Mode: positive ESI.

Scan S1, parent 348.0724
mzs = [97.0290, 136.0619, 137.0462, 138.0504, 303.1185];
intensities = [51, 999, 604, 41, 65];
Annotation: [M+H]+ of C10H14N5O7P; probably adenosine 5'-monophosphate, Nc1ncnc2c1ncn2C1OC(COP(=O)(O)O)C(O)C1O or a near isomer. Confidence 0.84. tR 2.7 min.
Candidates for C10H14N5O7P [M+H]+, with the chance of each: 39% adenosine 5'-monophosphate, Nc1ncnc2c1ncn2C1OC(COP(=O)(O)O)C(O)C1O | 18% 2'-Adenylic acid, Nc1ncnc2c1ncn2C1OC(CO)C(O)C1OP(=O)(O)O | 14% 3'-AMP, Nc1ncnc2c1ncn2C1OC(CO)C(OP(=O)(O)O)C1O | 7% N=c1ncn(C2OC(COP(=O)(O)O)C(O)C2O)c2nc[nH]c12 | 4% Alpha-adenosine monophosphate, Nc1ncnc2ncn(C3OC(COP(=O)(O)O)C(O)C3O)c12 | 18% something else
Assigned peaks: 137.0462 C5H5N4O+ | 136.0619 C5H6N5+ | 97.0290 C5H5O2+

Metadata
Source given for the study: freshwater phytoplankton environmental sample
Acquired on: impact
Study design: Phytoplankton and cyanopeptide profiles were studied in three hypertrophic fishponds sampled monthly from April to September. Plankton-net biomass extracts were analysed by LC-MS/MS and GNPS molecular networking.
Setting: eutrophic fishpond
Material: plankton net biomass from pond surface water
Extract: 75% methanol in water
Method: C18 reversed-phase, ESI positive, Bruker Impact HD QTOF
Dataset: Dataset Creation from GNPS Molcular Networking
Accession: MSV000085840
